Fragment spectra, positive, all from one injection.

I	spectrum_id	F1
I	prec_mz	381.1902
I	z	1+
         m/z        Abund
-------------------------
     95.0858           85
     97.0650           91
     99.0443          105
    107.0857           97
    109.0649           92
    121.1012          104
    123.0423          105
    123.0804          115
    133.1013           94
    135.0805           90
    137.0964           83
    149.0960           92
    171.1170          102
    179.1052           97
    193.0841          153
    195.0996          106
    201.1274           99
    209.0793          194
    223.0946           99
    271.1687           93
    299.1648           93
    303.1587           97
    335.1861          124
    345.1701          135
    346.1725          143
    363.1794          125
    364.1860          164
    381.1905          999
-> Tentative composition C20H29O7+. Confidence 0.75. Eluted at 7.6 min.
Peaks: m/z 381.1905 precursor; m/z 363.1794 C20H27O6+ loss of H2O; m/z 345.1701 C20H25O5+ loss of 2 H2O; m/z 335.1861 C19H27O5+ loss of CH2O2; m/z 303.1587 C18H23O4+ loss of C2H6O3; m/z 299.1648 C19H23O3+ loss of CH6O4; m/z 271.1687 C18H23O2+; m/z 201.1274 C14H17O+; m/z 171.1170 C13H15+; m/z 149.0960 C10H13O+; m/z 137.0964 C9H13O+; m/z 135.0805 C9H11O+; m/z 133.1013 C10H13+; m/z 121.1012 C9H13+; m/z 109.0649 C7H9O+; m/z 107.0857 C8H11+; m/z 99.0443 C5H7O2+; m/z 97.0650 C6H9O+; m/z 95.0858 C7H11+

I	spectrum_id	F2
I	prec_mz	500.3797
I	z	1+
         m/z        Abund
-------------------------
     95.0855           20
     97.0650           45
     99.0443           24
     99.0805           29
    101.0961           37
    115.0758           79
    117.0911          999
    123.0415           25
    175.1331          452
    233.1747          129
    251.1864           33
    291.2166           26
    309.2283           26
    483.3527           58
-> [M+NH4]+ of C24H50O9, probably PPG (8), CC(O)COC(C)COC(C)COC(C)COC(C)COC(C)COC(C)COC(C)CO. Confidence 0.76. Eluted at 7.7 min.
Peaks: m/z 483.3527 C24H51O9+ loss of NH3; m/z 233.1747 C12H25O4+; m/z 175.1331 C9H19O3+; m/z 117.0911 C6H13O2+; m/z 115.0758 C6H11O2+; m/z 97.0650 C6H9O+
Chance of each structure for C24H50O9 [M+NH4]+: 76% PPG (8), CC(O)COC(C)COC(C)COC(C)COC(C)COC(C)COC(C)COC(C)CO; 5% OCCCOCCCOCCCOCCCOCCCOCCCOCCCOCCCO; 4% CC(O)COC(C)COC(C)COC(C)COCC(C)OCC(C)OCC(C)OCC(C)O; 15% something else

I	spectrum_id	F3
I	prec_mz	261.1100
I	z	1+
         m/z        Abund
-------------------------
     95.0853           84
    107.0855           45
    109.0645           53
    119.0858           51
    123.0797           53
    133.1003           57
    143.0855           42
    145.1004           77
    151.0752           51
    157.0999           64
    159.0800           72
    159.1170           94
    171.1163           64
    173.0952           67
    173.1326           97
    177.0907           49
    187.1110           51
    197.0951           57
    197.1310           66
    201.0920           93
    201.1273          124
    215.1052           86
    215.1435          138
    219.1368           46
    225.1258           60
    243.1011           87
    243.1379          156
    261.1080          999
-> Precursor loses CH2O2 to 215.1052, CH2O2 + H2O to 197.0951. By mass alone: 159.1170 C12H15+, 119.0858 C9H11+, 109.0645 C7H9O+, 107.0855 C8H11+, 95.0853 C7H11+. Eluted at 7.4 min.

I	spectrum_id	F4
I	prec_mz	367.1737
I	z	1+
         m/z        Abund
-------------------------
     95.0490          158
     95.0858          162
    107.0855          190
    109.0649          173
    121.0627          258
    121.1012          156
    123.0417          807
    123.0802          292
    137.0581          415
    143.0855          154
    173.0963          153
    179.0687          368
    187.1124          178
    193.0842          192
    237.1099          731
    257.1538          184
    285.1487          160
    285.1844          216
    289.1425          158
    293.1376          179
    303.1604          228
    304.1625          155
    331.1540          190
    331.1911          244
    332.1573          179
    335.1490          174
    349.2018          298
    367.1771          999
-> By mass alone: 143.0855 C11H11+, 121.1012 C9H13+, 109.0649 C7H9O+, 107.0855 C8H11+, 95.0858 C7H11+, 95.0490 C6H7O+. Eluted at 7.6 min.

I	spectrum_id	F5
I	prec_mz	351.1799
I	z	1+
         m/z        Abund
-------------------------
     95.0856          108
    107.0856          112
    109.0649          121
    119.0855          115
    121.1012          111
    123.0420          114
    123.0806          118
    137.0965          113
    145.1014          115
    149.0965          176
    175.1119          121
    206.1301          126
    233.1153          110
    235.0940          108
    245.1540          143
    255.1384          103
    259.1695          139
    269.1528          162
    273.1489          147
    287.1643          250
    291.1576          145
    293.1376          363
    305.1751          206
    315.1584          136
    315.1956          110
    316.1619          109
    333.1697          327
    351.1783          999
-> Precursor loses H2O to 333.1697, CH2O2 to 305.1751, C2H4O2 to 291.1576, CH2O2 + H2O to 287.1643. By mass alone: 149.0965 C10H13O+, 145.1014 C11H13+, 137.0965 C9H13O+, 121.1012 C9H13+, 119.0855 C9H11+, 109.0649 C7H9O+, 107.0856 C8H11+, 95.0856 C7H11+. Eluted at 7.5 min.

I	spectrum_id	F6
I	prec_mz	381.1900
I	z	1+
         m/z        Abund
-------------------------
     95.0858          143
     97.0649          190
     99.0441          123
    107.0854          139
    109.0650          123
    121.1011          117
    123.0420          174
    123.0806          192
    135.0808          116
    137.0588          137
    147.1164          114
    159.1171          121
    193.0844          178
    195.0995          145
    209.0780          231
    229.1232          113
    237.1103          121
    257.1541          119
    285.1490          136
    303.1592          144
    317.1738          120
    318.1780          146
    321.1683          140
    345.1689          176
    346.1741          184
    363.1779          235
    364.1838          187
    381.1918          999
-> Tentative composition C20H29O7+. This scan alone may not settle the call. Confidence 0.76. Eluted at 7.7 min.
Peaks: m/z 381.1918 precursor; m/z 345.1689 C20H25O5+ loss of 2 H2O; m/z 303.1592 C18H23O4+ loss of C2H6O3; m/z 285.1490 C18H21O3+ loss of C2H8O4; m/z 257.1541 C17H21O2+; m/z 229.1232 C15H17O2+; m/z 159.1171 C12H15+; m/z 147.1164 C11H15+; m/z 135.0808 C9H11O+; m/z 121.1011 C9H13+; m/z 109.0650 C7H9O+; m/z 107.0854 C8H11+; m/z 99.0441 C5H7O2+; m/z 97.0649 C6H9O+; m/z 95.0858 C7H11+

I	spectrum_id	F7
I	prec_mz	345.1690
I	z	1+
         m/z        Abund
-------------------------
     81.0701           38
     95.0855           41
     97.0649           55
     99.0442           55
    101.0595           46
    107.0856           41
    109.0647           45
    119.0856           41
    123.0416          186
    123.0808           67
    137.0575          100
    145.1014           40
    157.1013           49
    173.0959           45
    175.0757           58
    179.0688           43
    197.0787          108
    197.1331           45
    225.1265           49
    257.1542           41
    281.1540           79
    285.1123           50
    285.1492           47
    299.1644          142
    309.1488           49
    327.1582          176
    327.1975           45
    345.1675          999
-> Precursor loses H2O to 327.1582, 2 H2O to 309.1488, CH2O2 to 299.1644, CH2O2 + H2O to 281.1540. By mass alone: 173.0959 C12H13O+, 157.1013 C12H13+, 145.1014 C11H13+, 119.0856 C9H11+, 109.0647 C7H9O+, 107.0856 C8H11+, 101.0595 C5H9O2+, 99.0442 C5H7O2+, 97.0649 C6H9O+, 95.0855 C7H11+, 81.0701 C6H9+. Eluted at 7.4 min.

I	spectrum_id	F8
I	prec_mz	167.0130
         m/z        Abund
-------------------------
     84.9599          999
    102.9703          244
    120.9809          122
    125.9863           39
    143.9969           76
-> Likely inorganic or metal-containing ion. Confidence 0.80. Eluted at 7.7 min.

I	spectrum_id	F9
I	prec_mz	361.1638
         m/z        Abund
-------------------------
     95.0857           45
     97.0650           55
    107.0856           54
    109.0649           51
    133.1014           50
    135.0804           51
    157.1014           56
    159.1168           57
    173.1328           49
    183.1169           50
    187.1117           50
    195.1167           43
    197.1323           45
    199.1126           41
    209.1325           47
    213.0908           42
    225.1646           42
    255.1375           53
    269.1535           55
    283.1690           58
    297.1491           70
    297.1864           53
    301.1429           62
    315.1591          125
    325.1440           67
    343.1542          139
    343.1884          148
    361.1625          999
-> Precursor loses H2O to 343.1542, CH2O2 to 315.1591, C2H4O2 to 301.1429. By mass alone: 173.1328 C13H17+, 159.1168 C12H15+, 157.1014 C12H13+, 135.0804 C9H11O+, 133.1014 C10H13+, 109.0649 C7H9O+, 107.0856 C8H11+, 97.0650 C6H9O+, 95.0857 C7H11+. Eluted at 7.4 min.

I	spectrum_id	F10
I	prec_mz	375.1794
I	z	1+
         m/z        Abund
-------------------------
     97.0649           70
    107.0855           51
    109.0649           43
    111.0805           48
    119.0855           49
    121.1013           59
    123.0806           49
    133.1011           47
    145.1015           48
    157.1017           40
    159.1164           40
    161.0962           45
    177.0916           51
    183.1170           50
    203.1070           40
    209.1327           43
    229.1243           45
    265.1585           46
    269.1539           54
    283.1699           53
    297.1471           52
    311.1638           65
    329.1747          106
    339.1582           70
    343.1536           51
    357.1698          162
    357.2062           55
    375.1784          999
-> Ion formula C21H27O6+; adduct and structure open. This scan alone may not settle the call. Confidence 0.93. Eluted at 7.6 min.
Peaks: m/z 375.1784 precursor; m/z 357.1698 C21H25O5+ loss of H2O; m/z 343.1536 C20H23O5+ loss of CH4O; m/z 329.1747 C20H25O4+ loss of CH2O2; m/z 311.1638 C20H23O3+ loss of CH2O2 + H2O; m/z 283.1699 C19H23O2+ loss of C2H4O4; m/z 269.1539 C18H21O2+; m/z 265.1585 C19H21O+; m/z 209.1327 C16H17+; m/z 203.1070 C13H15O2+; m/z 183.1170 C14H15+; m/z 177.0916 C11H13O2+; m/z 161.0962 C11H13O+; m/z 159.1164 C12H15+; m/z 157.1017 C12H13+; m/z 145.1015 C11H13+; m/z 133.1011 C10H13+; m/z 121.1013 C9H13+; m/z 119.0855 C9H11+; m/z 111.0805 C7H11O+; m/z 109.0649 C7H9O+; m/z 107.0855 C8H11+; m/z 97.0649 C6H9O+

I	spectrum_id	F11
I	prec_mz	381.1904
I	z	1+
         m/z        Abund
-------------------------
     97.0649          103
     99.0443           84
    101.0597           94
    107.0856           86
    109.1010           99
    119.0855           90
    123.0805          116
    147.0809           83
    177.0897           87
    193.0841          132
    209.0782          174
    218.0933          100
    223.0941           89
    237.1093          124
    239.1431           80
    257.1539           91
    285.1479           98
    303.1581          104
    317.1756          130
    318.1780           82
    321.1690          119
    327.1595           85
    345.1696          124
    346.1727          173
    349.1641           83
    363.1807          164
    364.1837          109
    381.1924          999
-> Tentative composition C20H29O7+. This scan alone may not settle the call. Confidence 0.85. Eluted at 7.5 min.
Peaks: m/z 381.1924 precursor; m/z 363.1807 C20H27O6+ loss of H2O; m/z 349.1641 C19H25O6+ loss of CH4O; m/z 345.1696 C20H25O5+ loss of 2 H2O; m/z 327.1595 C20H23O4+ loss of 3 H2O; m/z 321.1690 C18H25O5+ loss of C2H4O2; m/z 317.1756 C19H25O4+ loss of CH2O2 + H2O; m/z 285.1479 C18H21O3+ loss of C2H8O4; m/z 257.1539 C17H21O2+; m/z 239.1431 C17H19O+; m/z 218.0933 C13H14O3+•; m/z 147.0809 C10H11O+; m/z 119.0855 C9H11+; m/z 109.1010 C8H13+; m/z 107.0856 C8H11+; m/z 101.0597 C5H9O2+; m/z 99.0443 C5H7O2+; m/z 97.0649 C6H9O+

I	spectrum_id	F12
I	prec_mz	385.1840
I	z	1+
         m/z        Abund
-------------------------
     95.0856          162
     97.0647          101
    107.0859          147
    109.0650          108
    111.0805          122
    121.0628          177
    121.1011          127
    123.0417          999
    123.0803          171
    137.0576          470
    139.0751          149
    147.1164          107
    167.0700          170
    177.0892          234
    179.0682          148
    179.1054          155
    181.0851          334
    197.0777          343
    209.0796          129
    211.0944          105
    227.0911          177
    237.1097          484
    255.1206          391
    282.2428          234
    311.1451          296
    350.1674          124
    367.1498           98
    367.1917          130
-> Tentative composition C17H30NaO8+. Confidence 0.62. Eluted at 7.7 min.
Peaks: m/z 255.1206 C11H20NaO5+; m/z 237.1097 C11H18NaO4+; m/z 227.0911 C11H15O5+; m/z 211.0944 C9H16NaO4+; m/z 209.0796 C9H14NaO4+; m/z 197.0777 C8H14NaO4+; m/z 181.0851 C10H13O3+; m/z 179.0682 C8H12NaO3+; m/z 177.0892 C9H14NaO2+; m/z 167.0700 C9H11O3+; m/z 147.1164 C11H15+; m/z 139.0751 C8H11O2+; m/z 137.0576 C6H10NaO2+; m/z 123.0417 C5H8NaO2+; m/z 121.1011 C9H13+; m/z 121.0628 C6H10NaO+; m/z 111.0805 C7H11O+; m/z 109.0650 C7H9O+; m/z 107.0859 C8H11+; m/z 97.0647 C6H9O+; m/z 95.0856 C7H11+

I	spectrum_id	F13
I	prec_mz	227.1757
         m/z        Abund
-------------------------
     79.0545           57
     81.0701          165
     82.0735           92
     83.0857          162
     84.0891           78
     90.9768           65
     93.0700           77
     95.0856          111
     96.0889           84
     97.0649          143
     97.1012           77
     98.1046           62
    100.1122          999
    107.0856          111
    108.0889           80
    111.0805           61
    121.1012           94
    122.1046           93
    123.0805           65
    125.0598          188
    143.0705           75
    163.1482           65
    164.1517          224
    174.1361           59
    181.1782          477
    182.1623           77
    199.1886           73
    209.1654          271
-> Precursor loses H2O to 209.1654. By mass alone: 163.1482 C12H19+, 125.0598 C7H9O2+, 121.1012 C9H13+, 111.0805 C7H11O+, 107.0856 C8H11+, 100.1122 C6H14N+, 97.1012 C7H13+, 97.0649 C6H9O+, 95.0856 C7H11+, 93.0700 C7H9+, 83.0857 C6H11+, 81.0701 C6H9+, 79.0545 C6H7+. Eluted at 7.4 min.

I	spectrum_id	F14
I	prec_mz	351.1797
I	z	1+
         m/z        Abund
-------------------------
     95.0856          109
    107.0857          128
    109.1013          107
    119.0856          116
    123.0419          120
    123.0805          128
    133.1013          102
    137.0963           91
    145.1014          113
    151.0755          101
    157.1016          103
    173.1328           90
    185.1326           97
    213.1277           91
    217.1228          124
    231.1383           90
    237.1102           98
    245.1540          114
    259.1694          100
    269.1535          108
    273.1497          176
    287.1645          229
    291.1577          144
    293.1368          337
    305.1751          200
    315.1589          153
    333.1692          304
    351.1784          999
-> Precursor loses H2O to 333.1692, 2 H2O to 315.1589, CH2O2 to 305.1751, CH2O2 + H2O to 287.1645. By mass alone: 173.1328 C13H17+, 157.1016 C12H13+, 151.0755 C9H11O2+, 145.1014 C11H13+, 137.0963 C9H13O+, 133.1013 C10H13+, 119.0856 C9H11+, 109.1013 C8H13+, 107.0857 C8H11+, 95.0856 C7H11+. Eluted at 7.6 min.

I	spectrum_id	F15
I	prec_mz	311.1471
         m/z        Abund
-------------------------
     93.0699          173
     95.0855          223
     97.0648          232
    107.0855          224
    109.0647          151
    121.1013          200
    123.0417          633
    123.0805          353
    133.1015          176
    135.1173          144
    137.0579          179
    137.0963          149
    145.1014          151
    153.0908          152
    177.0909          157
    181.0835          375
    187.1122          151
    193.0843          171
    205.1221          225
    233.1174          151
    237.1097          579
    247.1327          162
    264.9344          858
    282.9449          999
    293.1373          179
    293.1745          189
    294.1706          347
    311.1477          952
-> Tentative composition C14H24NaO6+. This scan alone may not settle the call. Confidence 0.88. Eluted at 7.4 min.
Peaks: m/z 311.1477 precursor; m/z 237.1097 C11H18NaO4+ loss of C3H6O2; m/z 233.1174 C14H17O3+ loss of H7NaO3; m/z 205.1221 C13H17O2+; m/z 193.0843 C9H14NaO3+; m/z 187.1122 C13H15O+; m/z 181.0835 C8H14NaO3+; m/z 177.0909 C11H13O2+; m/z 153.0908 C9H13O2+; m/z 145.1014 C11H13+; m/z 137.0963 C9H13O+; m/z 137.0579 C6H10NaO2+; m/z 135.1173 C10H15+; m/z 133.1015 C10H13+; m/z 123.0417 C5H8NaO2+; m/z 121.1013 C9H13+; m/z 109.0647 C7H9O+; m/z 107.0855 C8H11+; m/z 97.0648 C6H9O+; m/z 95.0855 C7H11+; m/z 93.0699 C7H9+

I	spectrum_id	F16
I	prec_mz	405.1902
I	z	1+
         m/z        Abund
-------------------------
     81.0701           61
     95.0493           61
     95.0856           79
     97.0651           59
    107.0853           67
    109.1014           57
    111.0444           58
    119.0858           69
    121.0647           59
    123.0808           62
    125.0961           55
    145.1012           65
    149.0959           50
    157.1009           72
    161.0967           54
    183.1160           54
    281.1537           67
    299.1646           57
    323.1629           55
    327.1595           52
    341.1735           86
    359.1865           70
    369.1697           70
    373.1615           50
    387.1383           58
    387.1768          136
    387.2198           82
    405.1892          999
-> C22H29O7+; most likely C22H28O7 as [M+H]+. No structure assigned. This scan alone may not settle the call. Confidence 0.77. Eluted at 7.5 min.
Peaks: m/z 405.1892 precursor; m/z 369.1697 C22H25O5+ loss of 2 H2O; m/z 359.1865 C21H27O5+ loss of CH2O2; m/z 327.1595 C20H23O4+ loss of C2H6O3; m/z 299.1646 C19H23O3+; m/z 281.1537 C19H21O2+; m/z 183.1160 C14H15+; m/z 161.0967 C11H13O+; m/z 157.1009 C12H13+; m/z 149.0959 C10H13O+; m/z 145.1012 C11H13+; m/z 125.0961 C8H13O+; m/z 121.0647 C8H9O+; m/z 119.0858 C9H11+; m/z 111.0444 C6H7O2+; m/z 109.1014 C8H13+; m/z 107.0853 C8H11+; m/z 97.0651 C6H9O+; m/z 95.0856 C7H11+; m/z 95.0493 C6H7O+; m/z 81.0701 C6H9+

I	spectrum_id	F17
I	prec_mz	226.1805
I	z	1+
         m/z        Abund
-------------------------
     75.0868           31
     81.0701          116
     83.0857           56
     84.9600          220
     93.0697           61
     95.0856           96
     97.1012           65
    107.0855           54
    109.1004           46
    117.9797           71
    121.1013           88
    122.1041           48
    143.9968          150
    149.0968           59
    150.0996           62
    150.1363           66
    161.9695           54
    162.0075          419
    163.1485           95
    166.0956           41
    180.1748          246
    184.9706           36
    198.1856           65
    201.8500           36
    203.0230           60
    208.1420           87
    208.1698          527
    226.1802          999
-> Ion formula C13H24NO2+; adduct and structure open. This scan alone may not settle the call. Confidence 0.97. Eluted at 7.5 min.
Peaks: m/z 226.1802 precursor; m/z 208.1698 C13H22NO+ loss of H2O; m/z 198.1856 C12H24NO+ loss of CO; m/z 180.1748 C12H22N+ loss of CH2O2; m/z 163.1485 C12H19+ loss of CH5NO2; m/z 149.0968 C10H13O+ loss of C3H11NO; m/z 121.1013 C9H13+; m/z 109.1004 C8H13+; m/z 107.0855 C8H11+; m/z 97.1012 C7H13+; m/z 95.0856 C7H11+; m/z 93.0697 C7H9+; m/z 83.0857 C6H11+; m/z 81.0701 C6H9+

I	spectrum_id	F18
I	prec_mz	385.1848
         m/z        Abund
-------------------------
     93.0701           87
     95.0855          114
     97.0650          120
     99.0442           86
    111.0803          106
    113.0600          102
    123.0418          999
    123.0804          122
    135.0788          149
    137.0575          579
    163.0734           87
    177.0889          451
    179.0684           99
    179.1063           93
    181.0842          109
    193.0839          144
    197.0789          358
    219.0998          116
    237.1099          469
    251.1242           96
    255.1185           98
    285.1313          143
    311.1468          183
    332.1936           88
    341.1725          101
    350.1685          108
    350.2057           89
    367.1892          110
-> Tentative composition C19H29O8+. Another ion of the same compound would help confirm this. Eluted at 7.5 min.

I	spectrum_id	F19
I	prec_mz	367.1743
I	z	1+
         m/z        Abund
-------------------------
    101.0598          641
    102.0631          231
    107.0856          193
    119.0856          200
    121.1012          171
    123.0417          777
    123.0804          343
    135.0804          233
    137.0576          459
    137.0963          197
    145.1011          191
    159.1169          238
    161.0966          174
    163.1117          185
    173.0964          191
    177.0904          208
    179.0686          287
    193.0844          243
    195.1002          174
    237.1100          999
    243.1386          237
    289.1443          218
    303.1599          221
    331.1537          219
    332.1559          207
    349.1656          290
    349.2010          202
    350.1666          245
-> Precursor loses 2 H2O to 331.1537. By mass alone: 163.1117 C11H15O+, 159.1169 C12H15+, 145.1011 C11H13+, 137.0963 C9H13O+, 135.0804 C9H11O+, 121.1012 C9H13+, 119.0856 C9H11+, 107.0856 C8H11+, 101.0598 C5H9O2+. Eluted at 7.5 min.

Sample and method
Source given for the study: environmental samples
Acquired on: Q Exactive
Preparation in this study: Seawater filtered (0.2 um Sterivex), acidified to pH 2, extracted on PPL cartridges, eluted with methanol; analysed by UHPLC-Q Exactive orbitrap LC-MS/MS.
Time: initial
Setting: dark incubation experiment
Extract: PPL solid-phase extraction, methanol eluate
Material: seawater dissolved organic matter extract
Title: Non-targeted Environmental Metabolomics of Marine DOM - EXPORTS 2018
